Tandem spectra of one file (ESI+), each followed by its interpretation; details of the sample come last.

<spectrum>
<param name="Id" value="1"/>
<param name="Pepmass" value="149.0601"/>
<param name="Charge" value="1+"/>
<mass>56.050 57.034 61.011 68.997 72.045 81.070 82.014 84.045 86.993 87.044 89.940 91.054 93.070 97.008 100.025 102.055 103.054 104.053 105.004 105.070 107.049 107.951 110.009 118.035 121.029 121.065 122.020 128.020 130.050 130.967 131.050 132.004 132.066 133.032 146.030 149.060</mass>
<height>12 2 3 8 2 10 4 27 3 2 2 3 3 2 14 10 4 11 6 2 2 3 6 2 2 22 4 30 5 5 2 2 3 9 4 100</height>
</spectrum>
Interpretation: Tentative composition C9H9O2+. May be an in-source fragment. Eluted at 1.3 min.

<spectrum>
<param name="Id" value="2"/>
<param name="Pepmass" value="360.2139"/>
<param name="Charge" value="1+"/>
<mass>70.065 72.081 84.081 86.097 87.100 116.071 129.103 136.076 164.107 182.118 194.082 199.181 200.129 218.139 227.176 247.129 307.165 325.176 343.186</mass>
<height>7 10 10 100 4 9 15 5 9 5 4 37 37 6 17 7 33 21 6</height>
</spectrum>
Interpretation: Tentatively Leu-Leu-Asp, CC(C)CC(N)C(=O)NC(CC(C)C)C(=O)NC(CC(=O)O)C(=O)O or a related isomer (C16H29N3O6, [M+H]+). Eluted at 1.4 min.
Fragment ions: m/z 70.065 C4H8N+ | m/z 72.081 C4H10N+ | m/z 84.081 C5H10N+ | m/z 86.097 C5H12N+ | m/z 116.071 C5H10NO2+ | m/z 129.103 C6H13N2O+ | m/z 136.076 C8H10NO+ | m/z 164.107 C10H14NO+ | m/z 182.118 C10H16NO2+ | m/z 194.082 C10H12NO3+ | m/z 199.181 C11H23N2O+ | m/z 200.129 C10H18NO3+ | m/z 218.139 C10H20NO4+ | m/z 227.176 C12H23N2O2+ | m/z 247.129 C10H19N2O5+ | m/z 307.165 C16H23N2O4+ (loss of 2 H2O + NH3) | m/z 325.176 C16H25N2O5+ (loss of H2O + NH3)
Chance of each structure for C16H29N3O6 [M+H]+: Leu-Leu-Asp, CC(C)CC(N)C(=O)NC(CC(C)C)C(=O)NC(CC(=O)O)C(=O)O 0.30 | Leu-Ile-Asp, CCC(C)C(NC(=O)C(N)CC(C)C)C(=O)NC(CC(=O)O)C(=O)O 0.07 | Ile-Leu-Asp, CCC(C)C(N)C(=O)NC(CC(C)C)C(=O)NC(CC(=O)O)C(=O)O 0.05 | Ile-Ile-Asp, CCC(C)C(N)C(=O)NC(C(=O)NC(CC(=O)O)C(=O)O)C(C)CC 0.05 | none of these 0.53

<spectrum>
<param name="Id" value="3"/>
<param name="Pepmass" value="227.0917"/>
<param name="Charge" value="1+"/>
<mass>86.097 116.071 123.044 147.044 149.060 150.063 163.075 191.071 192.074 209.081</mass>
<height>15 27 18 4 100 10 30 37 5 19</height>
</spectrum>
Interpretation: Losses from the precursor: H2O to 209.081, 2 H2O to 191.071, CH2O2 + H2O to 163.075. Low-mass fragments fit 123.044 C7H7O2+, 116.071 C5H10NO2+. Eluted at 1.4 min.

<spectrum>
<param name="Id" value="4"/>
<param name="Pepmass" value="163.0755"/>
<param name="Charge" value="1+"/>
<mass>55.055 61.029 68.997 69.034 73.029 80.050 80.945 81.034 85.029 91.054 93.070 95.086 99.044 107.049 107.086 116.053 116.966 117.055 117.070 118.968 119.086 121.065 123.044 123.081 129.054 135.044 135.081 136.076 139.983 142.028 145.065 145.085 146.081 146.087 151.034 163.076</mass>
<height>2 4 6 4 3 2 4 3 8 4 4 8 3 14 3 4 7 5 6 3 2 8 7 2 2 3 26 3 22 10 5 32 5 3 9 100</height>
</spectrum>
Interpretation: Ion formula C10H11O2+; adduct and structure open. Eluted at 1.4 min.
Fragment ions: m/z 55.055 C4H7+ | m/z 61.029 C2H5O2+ | m/z 68.997 C3HO2+ (loss of C7H10) | m/z 69.034 C4H5O+ (loss of C6H6O) | m/z 73.029 C3H5O2+ (loss of C7H6) | m/z 81.034 C5H5O+ (loss of C5H6O) | m/z 85.029 C4H5O2+ (loss of C6H6) | m/z 91.054 C7H7+ (loss of C3H4O2) | m/z 93.070 C7H9+ (loss of C3H2O2) | m/z 99.044 C5H7O2+ (loss of C5H4) | m/z 107.049 C7H7O+ (loss of C3H4O) | m/z 107.086 C8H11+ (loss of C2O2) | m/z 117.070 C9H9+ (loss of CH2O2) | m/z 119.086 C9H11+ (loss of CO2) | m/z 121.065 C8H9O+ (loss of C2H2O) | m/z 123.044 C7H7O2+ (loss of C3H4) | m/z 135.044 C8H7O2+ (loss of C2H4) | m/z 135.081 C9H11O+ (loss of CO) | m/z 145.065 C10H9O+ (loss of H2O) | m/z 163.076 precursor
Chance of each structure for C10H10O2 [M+H]+: Isosafrole, CC=Cc1ccc2c(c1)OCO2 0.07 | none of these 0.93

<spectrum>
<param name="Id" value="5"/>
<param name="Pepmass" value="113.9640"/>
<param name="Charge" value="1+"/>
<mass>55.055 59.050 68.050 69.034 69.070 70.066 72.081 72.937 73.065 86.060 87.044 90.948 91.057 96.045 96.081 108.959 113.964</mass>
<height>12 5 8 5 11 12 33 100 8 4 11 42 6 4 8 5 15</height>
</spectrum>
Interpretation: Likely iron adduct ion: FeC2H4NO+. Eluted at 1.4 min.

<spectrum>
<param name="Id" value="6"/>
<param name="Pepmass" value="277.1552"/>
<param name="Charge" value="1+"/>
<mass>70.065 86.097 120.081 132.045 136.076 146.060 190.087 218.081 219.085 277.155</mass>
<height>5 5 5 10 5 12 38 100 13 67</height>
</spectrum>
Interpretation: Tentative composition C15H21N2O3+. Eluted at 1.4 min.
Fragment ions: m/z 70.065 C4H8N+ | m/z 86.097 C5H12N+ | m/z 120.081 C8H10N+ | m/z 132.045 C8H6NO+ | m/z 136.076 C8H10NO+ | m/z 146.060 C9H8NO+ | m/z 190.087 C11H12NO2+ (loss of C4H9NO) | m/z 218.081 C12H12NO3+ (loss of C3H9N) | m/z 277.155 precursor
Chance of each structure for C15H21N2O3 [M]+: C[N+](C)(C)CCOC(=O)CC1C(=O)Nc2ccccc21 (in silico) 0.13 | none of these 0.87

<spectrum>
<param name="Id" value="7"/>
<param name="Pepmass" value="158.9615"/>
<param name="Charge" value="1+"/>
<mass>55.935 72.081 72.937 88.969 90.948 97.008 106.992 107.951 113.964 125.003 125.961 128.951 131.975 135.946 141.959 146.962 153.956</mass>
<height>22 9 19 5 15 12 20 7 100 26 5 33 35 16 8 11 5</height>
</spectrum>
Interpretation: Reads as inorganic or metal-containing ion. Eluted at 1.4 min.

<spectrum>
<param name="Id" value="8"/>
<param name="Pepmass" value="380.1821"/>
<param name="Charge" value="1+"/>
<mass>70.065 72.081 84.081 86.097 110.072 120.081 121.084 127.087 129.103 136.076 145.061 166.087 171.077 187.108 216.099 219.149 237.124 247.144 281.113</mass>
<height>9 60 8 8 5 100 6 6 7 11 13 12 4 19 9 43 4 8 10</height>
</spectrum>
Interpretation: Tentatively Val-Phe-Asp, CC(C)C(N)C(=O)NC(Cc1ccccc1)C(=O)NC(CC(=O)O)C(=O)O or a related isomer (C18H25N3O6, [M+H]+). Eluted at 1.4 min.
Fragment ions: m/z 70.065 C4H8N+ | m/z 72.081 C4H10N+ | m/z 84.081 C5H10N+ | m/z 86.097 C5H12N+ | m/z 110.072 C5H8N3+ | m/z 120.081 C8H10N+ | m/z 127.087 C6H11N2O+ | m/z 129.103 C6H13N2O+ | m/z 136.076 C8H10NO+ | m/z 145.061 C5H9N2O3+ | m/z 166.087 C9H12NO2+ | m/z 171.077 C7H11N2O3+ | m/z 187.108 C8H15N2O3+ | m/z 216.099 C8H14N3O4+ | m/z 219.149 C13H19N2O+ | m/z 237.124 C12H17N2O3+ | m/z 247.144 C14H19N2O2+ | m/z 281.113 C13H17N2O5+ (loss of C5H9NO)
Chance of each structure for C18H25N3O6 [M+H]+: Val-Phe-Asp, CC(C)C(N)C(=O)NC(Cc1ccccc1)C(=O)NC(CC(=O)O)C(=O)O 0.70 | none of these 0.30

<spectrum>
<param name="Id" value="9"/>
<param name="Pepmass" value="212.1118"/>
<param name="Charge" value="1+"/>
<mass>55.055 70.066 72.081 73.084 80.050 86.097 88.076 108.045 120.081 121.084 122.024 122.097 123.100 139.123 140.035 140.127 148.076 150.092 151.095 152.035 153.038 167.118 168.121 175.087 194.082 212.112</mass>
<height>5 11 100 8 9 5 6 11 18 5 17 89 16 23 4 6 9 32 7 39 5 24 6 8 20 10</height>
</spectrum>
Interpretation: Likely formula C10H14N2O3 ([M+H]+, ion C10H15N2O3+). The selected precursor is its M+1 isotope peak. Eluted at 1.4 min.

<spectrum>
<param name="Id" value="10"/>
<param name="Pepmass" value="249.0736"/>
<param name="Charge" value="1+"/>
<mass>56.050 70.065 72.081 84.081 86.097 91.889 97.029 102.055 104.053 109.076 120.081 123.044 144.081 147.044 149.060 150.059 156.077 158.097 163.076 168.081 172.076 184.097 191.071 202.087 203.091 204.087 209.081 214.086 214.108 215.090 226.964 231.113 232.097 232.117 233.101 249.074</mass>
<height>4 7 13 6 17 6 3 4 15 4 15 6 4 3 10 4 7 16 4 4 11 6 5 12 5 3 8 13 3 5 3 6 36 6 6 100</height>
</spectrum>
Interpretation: Low-mass fragments fit 156.077 C6H10N3O2+, 144.081 C10H10N+, 123.044 C7H7O2+, 109.076 C6H9N2+, 102.055 C4H8NO2+, 97.029 C5H5O2+, 86.097 C5H12N+, 84.081 C5H10N+, 72.081 C4H10N+, 70.065 C4H8N+, 56.050 C3H6N+. Eluted at 1.4 min.

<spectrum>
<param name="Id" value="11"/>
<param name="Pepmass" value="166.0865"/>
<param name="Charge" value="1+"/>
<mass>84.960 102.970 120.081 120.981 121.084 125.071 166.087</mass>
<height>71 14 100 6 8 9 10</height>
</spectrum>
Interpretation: Likely Phenylalanine, NC(Cc1ccccc1)C(=O)O (C9H11NO2, [M+H]+). Likely class: Carboxylic acids and derivatives. Eluted at 1.5 min.
Fragment ions: m/z 120.081 C8H10N+ phenylalanine immonium | m/z 166.087 precursor
Chance of each structure for C9H11NO2 [M+H]+: Phenylalanine, NC(Cc1ccccc1)C(=O)O 0.89 | none of these 0.11

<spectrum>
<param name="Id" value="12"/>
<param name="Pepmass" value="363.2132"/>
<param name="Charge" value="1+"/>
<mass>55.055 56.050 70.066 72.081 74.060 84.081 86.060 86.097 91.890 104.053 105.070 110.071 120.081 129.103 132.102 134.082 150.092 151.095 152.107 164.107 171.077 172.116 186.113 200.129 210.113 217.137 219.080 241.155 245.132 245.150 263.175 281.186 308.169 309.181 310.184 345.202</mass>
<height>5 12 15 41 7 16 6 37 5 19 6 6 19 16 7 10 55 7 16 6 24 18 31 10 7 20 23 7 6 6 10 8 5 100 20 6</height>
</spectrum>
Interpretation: Tentative composition C16H31N2O7+. Eluted at 1.5 min.
Fragment ions: m/z 55.055 C4H7+ | m/z 56.050 C3H6N+ | m/z 70.066 C4H8N+ | m/z 72.081 C4H10N+ | m/z 74.060 C3H8NO+ | m/z 84.081 C5H10N+ | m/z 86.060 C4H8NO+ | m/z 86.097 C5H12N+ | m/z 105.070 C8H9+ | m/z 120.081 C8H10N+ | m/z 129.103 C6H13N2O+ | m/z 132.102 C6H14NO2+ | m/z 134.082 C5H12NO3+ | m/z 150.092 C9H12NO+ | m/z 152.107 C9H14NO+ | m/z 164.107 C10H14NO+ | m/z 171.077 C7H11N2O3+ | m/z 186.113 C9H16NO3+ | m/z 200.129 C10H18NO3+ | m/z 241.155 C12H21N2O3+ | m/z 245.150 C11H21N2O4+ | m/z 263.175 C15H23N2O2+ | m/z 281.186 C15H25N2O3+ (loss of CH6O4) | m/z 309.181 C16H25N2O4+ (loss of 3 H2O) | m/z 345.202 C16H29N2O6+ (loss of H2O)

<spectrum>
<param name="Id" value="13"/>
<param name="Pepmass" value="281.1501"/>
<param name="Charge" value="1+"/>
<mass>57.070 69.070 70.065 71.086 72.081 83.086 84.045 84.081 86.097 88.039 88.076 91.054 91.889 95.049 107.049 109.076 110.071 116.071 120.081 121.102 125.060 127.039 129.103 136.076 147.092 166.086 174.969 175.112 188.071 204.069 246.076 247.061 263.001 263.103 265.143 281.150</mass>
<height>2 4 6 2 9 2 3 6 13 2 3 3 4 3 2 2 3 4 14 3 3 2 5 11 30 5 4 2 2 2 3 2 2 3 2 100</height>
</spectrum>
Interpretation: Tentative composition C14H21N2O4+. Eluted at 1.5 min.
Fragment ions: m/z 57.070 C4H9+ | m/z 69.070 C5H9+ | m/z 70.065 C4H8N+ | m/z 71.086 C5H11+ | m/z 72.081 C4H10N+ | m/z 83.086 C6H11+ | m/z 84.045 C4H6NO+ | m/z 84.081 C5H10N+ | m/z 86.097 C5H12N+ | m/z 88.039 C3H6NO2+ | m/z 88.076 C4H10NO+ | m/z 91.054 C7H7+ | m/z 95.049 C6H7O+ | m/z 107.049 C7H7O+ | m/z 109.076 C6H9N2+ | m/z 116.071 C5H10NO2+ | m/z 120.081 C8H10N+ | m/z 121.102 C9H13+ | m/z 125.060 C7H9O2+ | m/z 127.039 C6H7O3+ | m/z 129.103 C6H13N2O+ | m/z 136.076 C8H10NO+ | m/z 147.092 C9H11N2+ | m/z 166.086 C9H12NO2+ | m/z 175.112 C12H15O+ | m/z 188.071 C11H10NO2+ (loss of C3H11NO2) | m/z 281.150 precursor

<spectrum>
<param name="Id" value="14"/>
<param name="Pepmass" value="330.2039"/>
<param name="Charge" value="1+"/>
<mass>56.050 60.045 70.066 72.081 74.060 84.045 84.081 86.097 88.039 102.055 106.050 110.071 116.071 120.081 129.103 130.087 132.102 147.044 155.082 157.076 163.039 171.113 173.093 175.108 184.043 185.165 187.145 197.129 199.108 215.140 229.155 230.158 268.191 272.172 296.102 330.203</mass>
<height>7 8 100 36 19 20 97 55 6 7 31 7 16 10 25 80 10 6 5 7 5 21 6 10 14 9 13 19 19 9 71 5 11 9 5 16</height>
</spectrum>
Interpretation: Likely formula C15H27N3O5 ([M+H]+, ion C15H28N3O5+). Eluted at 1.5 min.
Fragment ions: m/z 56.050 C3H6N+ | m/z 60.045 C2H6NO+ | m/z 70.066 C4H8N+ | m/z 72.081 C4H10N+ | m/z 74.060 C3H8NO+ | m/z 84.045 C4H6NO+ | m/z 84.081 C5H10N+ | m/z 86.097 C5H12N+ | m/z 88.039 C3H6NO2+ | m/z 102.055 C4H8NO2+ | m/z 106.050 C3H8NO3+ | m/z 110.071 C5H8N3+ | m/z 116.071 C5H10NO2+ | m/z 120.081 C8H10N+ | m/z 129.103 C6H13N2O+ | m/z 130.087 C6H12NO2+ | m/z 132.102 C6H14NO2+ | m/z 147.044 C9H7O2+ | m/z 155.082 C7H11N2O2+ | m/z 157.076 C10H9N2+ | m/z 163.039 C9H7O3+ | m/z 171.113 C8H15N2O2+ | m/z 173.093 C7H13N2O3+ | m/z 175.108 C7H15N2O3+ | m/z 185.165 C10H21N2O+ | m/z 187.145 C9H19N2O2+ | m/z 197.129 C10H17N2O2+ | m/z 199.108 C9H15N2O3+ | m/z 215.140 C10H19N2O3+ | m/z 229.155 C11H21N2O3+ | m/z 330.203 precursor

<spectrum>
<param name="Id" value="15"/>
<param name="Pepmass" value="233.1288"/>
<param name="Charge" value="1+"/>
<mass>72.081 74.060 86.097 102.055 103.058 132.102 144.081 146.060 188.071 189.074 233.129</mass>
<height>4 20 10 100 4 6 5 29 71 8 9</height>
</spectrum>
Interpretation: Likely 2-(dimethylamino)-3-(1H-indol-3-yl)propanoic acid, CN(C)C(Cc1c[nH]c2ccccc12)C(=O)O (C13H16N2O2, [M+H]+). Likely class: Indoles and derivatives. Eluted at 1.5 min.
Fragment ions: m/z 72.081 C4H10N+ | m/z 74.060 C3H8NO+ | m/z 86.097 C5H12N+ | m/z 102.055 C4H8NO2+ (piece *C(C(=O)O)N(C)C) | m/z 144.081 C10H10N+ (loss of C3H7NO2) | m/z 146.060 C9H8NO+ (loss of C4H9NO) | m/z 188.071 C11H10NO2+ (loss of C2H7N) | m/z 233.129 precursor
Chance of each structure for C13H16N2O2 [M+H]+: 2-(dimethylamino)-3-(1H-indol-3-yl)propanoic acid, CN(C)C(Cc1c[nH]c2ccccc12)C(=O)O 0.71 | none of these 0.29

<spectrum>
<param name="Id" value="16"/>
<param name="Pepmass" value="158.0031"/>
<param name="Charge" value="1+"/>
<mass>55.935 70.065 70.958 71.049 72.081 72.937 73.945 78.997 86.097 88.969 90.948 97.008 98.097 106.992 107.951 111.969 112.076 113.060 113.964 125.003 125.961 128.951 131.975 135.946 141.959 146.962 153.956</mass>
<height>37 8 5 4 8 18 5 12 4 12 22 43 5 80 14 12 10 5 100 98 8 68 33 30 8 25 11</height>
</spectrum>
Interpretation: Reads as inorganic or metal-containing ion. Eluted at 1.6 min.

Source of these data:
Source: Homo sapiens
Acquired on: Q Exactive
Preparation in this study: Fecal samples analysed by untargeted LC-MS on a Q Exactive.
Material: feces
Clinical group: inflammatory bowel disease
Data set: IBD Stool Samples Metabolomics
Accession: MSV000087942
